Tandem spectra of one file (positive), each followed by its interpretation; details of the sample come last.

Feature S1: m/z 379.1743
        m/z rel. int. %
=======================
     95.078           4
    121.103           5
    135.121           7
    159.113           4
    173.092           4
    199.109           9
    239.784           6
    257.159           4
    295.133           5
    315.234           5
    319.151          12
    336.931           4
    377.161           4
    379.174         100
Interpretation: Ion formula probably C18H28NaO7+. This scan alone may not settle the call. Eluted at 272 s.

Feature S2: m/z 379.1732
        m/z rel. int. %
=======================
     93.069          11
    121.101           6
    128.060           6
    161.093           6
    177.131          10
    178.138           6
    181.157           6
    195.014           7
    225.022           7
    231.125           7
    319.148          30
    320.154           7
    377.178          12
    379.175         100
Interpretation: Fragments with one fitting formula: 121.101 C9H13+, 93.069 C7H9+. Eluted at 274 s.

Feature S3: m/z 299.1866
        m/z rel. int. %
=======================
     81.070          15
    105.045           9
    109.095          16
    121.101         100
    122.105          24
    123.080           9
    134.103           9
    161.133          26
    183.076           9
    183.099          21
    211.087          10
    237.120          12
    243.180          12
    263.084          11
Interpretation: Fragments: 211.087 C13H11N2O+, 161.133 C12H17+, 123.080 C8H11O+, 121.101 C9H13+, 105.045 C6H5N2+, 81.070 C6H9+. Ion formula probably C17H23N4O+. Eluted at 279 s.
Structure candidates for C17H22N4O [M+H]+, most likely first: N#CC1CCC(C#N)N1C(=O)CNC12CC3CC(CC1C3)C2: 38%; something else: 62%

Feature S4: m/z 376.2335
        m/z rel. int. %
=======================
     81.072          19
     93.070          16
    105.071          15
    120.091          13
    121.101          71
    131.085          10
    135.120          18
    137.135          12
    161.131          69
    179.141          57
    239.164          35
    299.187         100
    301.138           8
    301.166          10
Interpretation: Composition C18H34NO7+; not identified further. This scan alone may not settle the call. Eluted at 280 s.

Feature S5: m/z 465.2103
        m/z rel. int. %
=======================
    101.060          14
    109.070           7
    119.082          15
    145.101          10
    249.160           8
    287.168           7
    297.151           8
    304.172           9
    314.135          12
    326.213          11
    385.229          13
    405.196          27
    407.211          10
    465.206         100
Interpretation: Ion formula probably C22H34NaO9+. This scan alone may not settle the call. Eluted at 288 s.

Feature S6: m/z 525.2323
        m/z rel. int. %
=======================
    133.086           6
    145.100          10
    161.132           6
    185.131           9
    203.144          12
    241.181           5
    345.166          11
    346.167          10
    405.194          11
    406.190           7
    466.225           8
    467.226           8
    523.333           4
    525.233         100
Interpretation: Ion formula probably C24H38NaO11+. This scan alone may not settle the call. Eluted at 290 s.

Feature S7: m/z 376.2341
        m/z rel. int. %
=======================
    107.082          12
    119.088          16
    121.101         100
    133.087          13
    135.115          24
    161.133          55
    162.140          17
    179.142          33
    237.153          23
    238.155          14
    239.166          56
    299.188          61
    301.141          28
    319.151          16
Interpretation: Composition C18H34NO7+; not identified further. This scan alone may not settle the call. Eluted at 279 s.

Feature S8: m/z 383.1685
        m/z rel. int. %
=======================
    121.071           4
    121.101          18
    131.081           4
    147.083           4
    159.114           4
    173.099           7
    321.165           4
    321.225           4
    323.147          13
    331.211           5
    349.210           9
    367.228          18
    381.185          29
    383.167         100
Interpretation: Ion formula probably C17H28NaO8+. This scan alone may not settle the call. Eluted at 275 s.

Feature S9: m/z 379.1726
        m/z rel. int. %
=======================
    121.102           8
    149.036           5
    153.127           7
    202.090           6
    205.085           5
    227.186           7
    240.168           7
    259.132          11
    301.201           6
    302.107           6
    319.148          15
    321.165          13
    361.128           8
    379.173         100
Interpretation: Fragments with one fitting formula: 121.102 C9H13+. Eluted at 273 s.

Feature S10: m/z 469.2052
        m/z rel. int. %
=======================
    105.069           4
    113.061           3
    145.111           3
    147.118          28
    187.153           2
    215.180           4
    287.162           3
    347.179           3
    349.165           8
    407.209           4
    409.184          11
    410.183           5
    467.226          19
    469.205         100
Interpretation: Ion formula probably C21H34NaO10+. This scan alone may not settle the call. Eluted at 292 s.

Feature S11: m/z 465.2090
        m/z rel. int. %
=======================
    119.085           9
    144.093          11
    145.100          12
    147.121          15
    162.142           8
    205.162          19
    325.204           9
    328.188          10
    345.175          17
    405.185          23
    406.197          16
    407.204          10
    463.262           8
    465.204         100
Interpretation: Mass differences fit C2H4O2 to 405.185. Fragments with one fitting formula: 119.085 C9H11+. Eluted at 287 s.

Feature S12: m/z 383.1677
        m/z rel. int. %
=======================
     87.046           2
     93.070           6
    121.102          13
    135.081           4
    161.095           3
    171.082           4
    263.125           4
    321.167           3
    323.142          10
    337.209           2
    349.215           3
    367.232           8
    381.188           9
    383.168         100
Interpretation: Peaks explained: 321.167 C16H26NaO5+, 263.125 C13H20NaO4+, 121.102 C9H13+, 93.070 C7H9+. Ion formula probably C17H28NaO8+. Eluted at 276 s.

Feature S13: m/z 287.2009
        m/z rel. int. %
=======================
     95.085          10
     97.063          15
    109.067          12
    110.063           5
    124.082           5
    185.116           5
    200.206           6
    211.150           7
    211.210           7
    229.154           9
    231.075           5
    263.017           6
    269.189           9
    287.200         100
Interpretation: Fragments with one fitting formula: 95.085 C7H11+. Eluted at 285 s.

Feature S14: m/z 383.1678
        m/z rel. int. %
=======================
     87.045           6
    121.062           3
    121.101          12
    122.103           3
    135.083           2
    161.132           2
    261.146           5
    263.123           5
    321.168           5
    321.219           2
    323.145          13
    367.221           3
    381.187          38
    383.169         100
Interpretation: Fragments: 323.145 C15H24NaO6+, 261.146 C14H22NaO3+, 121.101 C9H13+, 87.045 C4H7O2+. Ion formula probably C17H28NaO8+. Eluted at 278 s.

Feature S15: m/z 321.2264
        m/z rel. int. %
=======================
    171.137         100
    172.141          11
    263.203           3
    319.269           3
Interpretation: Likely 2-[2-[2-(2-hydroxyethoxy)ethoxy]ethoxy]ethyl octanoate, CCCCCCCC(=O)OCCOCCOCCOCCO (C16H32O6, [M+H]+). Class: Fatty Acyls. This scan alone may not settle the call. Eluted at 292 s.
Structure candidates for C16H32O6 [M+H]+, most likely first: 2-[2-[2-(2-hydroxyethoxy)ethoxy]ethoxy]ethyl octanoate, CCCCCCCC(=O)OCCOCCOCCOCCO: 74%; something else: 26%

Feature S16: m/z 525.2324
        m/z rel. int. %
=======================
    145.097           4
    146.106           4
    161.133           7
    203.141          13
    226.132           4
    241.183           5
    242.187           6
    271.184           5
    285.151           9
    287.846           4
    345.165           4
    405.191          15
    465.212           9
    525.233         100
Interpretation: Ion formula probably C24H38NaO11+. This scan alone may not settle the call. Eluted at 289 s.

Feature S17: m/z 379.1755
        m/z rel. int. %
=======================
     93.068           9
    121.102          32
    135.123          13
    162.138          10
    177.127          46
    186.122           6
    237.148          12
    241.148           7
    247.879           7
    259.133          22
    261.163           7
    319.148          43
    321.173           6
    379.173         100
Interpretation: Ion formula probably C20H27O7+. Eluted at 274 s.

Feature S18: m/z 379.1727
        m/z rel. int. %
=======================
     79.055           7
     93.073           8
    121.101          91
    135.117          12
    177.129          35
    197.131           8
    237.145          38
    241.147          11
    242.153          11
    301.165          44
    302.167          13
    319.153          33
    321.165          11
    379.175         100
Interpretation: Ion formula probably C20H27O7+. This scan alone may not settle the call. Eluted at 276 s.

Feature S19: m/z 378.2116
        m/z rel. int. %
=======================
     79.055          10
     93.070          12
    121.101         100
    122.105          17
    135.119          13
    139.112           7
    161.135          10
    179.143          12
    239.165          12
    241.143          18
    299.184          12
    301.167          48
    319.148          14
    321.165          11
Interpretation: Composition C17H32NO8+; not identified further. This scan alone may not settle the call. Eluted at 278 s.

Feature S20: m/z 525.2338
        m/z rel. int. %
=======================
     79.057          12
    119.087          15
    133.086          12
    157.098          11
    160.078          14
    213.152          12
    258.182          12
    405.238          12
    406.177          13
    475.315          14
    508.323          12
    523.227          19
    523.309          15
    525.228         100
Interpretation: Ion formula probably C24H38NaO11+. This scan alone may not settle the call. Eluted at 275 s.

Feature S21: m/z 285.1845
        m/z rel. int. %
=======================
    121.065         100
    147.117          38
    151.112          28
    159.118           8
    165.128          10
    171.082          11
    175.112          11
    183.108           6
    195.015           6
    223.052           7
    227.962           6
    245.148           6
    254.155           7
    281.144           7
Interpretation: Main product ions: 147.117 C11H15+, 121.065 C8H9O+. Tentatively Androsta-1,4-Dien-3,17-Dione, CC12C=CC(=O)C=C1CCC1C2CCC2(C)C(=O)CCC12 (C19H24O2, [M+H]+). Eluted at 268 s.
Structure candidates, most likely first: Androsta-1,4-Dien-3,17-Dione, CC12C=CC(=O)C=C1CCC1C2CCC2(C)C(=O)CCC12 as [M+H]+: 57%; CC12CCC3C(CCC4=CC(=O)C=CC43C)C1CC(=O)C2 as [M+H]+: 18%; CC12C=CC(=O)C=C1CCC1C2CCC2(C)C(O)CCC12O as [M+H-H2O]+: 16%; something else: 9%

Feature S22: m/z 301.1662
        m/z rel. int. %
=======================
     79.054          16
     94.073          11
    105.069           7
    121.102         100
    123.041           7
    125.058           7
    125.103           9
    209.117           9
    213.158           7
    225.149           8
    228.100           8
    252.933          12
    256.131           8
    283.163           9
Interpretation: C15H25O6+; most likely C15H24O6 as [M+H]+. No structure assigned. This scan alone may not settle the call. Eluted at 276 s.

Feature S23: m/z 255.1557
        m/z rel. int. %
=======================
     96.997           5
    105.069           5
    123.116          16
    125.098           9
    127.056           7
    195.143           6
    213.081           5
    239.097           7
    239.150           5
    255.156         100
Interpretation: Composition C12H24NaO4+; not identified further. This scan alone may not settle the call. Eluted at 285 s.

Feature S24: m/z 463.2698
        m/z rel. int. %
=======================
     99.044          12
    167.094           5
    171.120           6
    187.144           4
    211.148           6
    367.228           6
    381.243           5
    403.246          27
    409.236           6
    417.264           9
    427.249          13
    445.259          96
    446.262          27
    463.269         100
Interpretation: Peaks explained: 445.259 C26H37O6+, 427.249 C26H35O5+, 403.246 C24H35O5+, 99.044 C5H7O2+. C26H39O7+; most likely C26H38O7 as [M+H]+. No structure assigned. Eluted at 267 s.

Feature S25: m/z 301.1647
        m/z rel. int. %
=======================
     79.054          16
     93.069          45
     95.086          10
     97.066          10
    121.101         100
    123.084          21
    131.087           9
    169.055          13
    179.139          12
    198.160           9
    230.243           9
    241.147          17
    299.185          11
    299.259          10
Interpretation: Main product ions: 121.101 C9H13+, 95.086 C7H11+, 93.069 C7H9+, 79.054 C6H7+. C15H25O6+; most likely C15H24O6 as [M+H]+. No structure assigned. Eluted at 277 s.

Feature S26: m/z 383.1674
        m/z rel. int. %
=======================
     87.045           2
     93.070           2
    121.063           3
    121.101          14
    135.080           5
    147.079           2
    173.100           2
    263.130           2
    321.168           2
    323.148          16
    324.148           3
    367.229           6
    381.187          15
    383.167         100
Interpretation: Peaks explained: 321.168 C16H26NaO5+, 135.080 C9H11O+, 121.101 C9H13+, 93.070 C7H9+, 87.045 C4H7O2+. Ion formula probably C17H28NaO8+. Eluted at 277 s.
Structure candidates for C17H28O8 [M+Na]+, most likely first: 4,6,8-triacetyloxynonan-2-yl acetate, CC(=O)OC(C)CC(CC(CC(C)OC(C)=O)OC(C)=O)OC(C)=O: 18%; [5-acetyloxy-3,3-bis(2-acetyloxyethyl)pentyl] acetate, CC(=O)OCCC(CCOC(C)=O)(CCOC(C)=O)CCOC(C)=O: 7%; something else: 75%

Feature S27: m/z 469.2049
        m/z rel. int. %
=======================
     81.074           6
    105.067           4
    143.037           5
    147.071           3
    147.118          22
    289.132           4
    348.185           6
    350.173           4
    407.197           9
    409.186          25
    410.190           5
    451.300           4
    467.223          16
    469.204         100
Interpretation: Ion formula probably C21H34NaO10+. This scan alone may not settle the call. Eluted at 291 s.

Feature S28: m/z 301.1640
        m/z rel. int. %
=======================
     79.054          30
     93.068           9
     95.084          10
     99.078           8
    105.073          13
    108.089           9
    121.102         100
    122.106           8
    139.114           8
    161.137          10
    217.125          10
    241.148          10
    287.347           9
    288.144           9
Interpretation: Ion formula probably C15H25O6+. This scan alone may not settle the call. Eluted at 276 s.

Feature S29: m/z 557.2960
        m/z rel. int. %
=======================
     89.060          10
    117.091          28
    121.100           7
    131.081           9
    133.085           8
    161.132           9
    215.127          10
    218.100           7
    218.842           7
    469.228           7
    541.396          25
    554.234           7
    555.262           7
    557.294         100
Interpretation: Fragments with one fitting formula: 161.132 C12H17+, 131.081 C5H11N2O2+, 117.091 C6H13O2+, 89.060 C4H9O2+. Often a marker: 89.060 (polyethylene glycol unit); isomers are possible. Eluted at 284 s.

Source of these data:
Organism: Homo sapiens
Mass spectrometer: maXis impact HD
Sample: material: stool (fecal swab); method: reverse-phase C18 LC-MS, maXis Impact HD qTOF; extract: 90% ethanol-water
Project: American Gut Phase 1 - Metabolomics
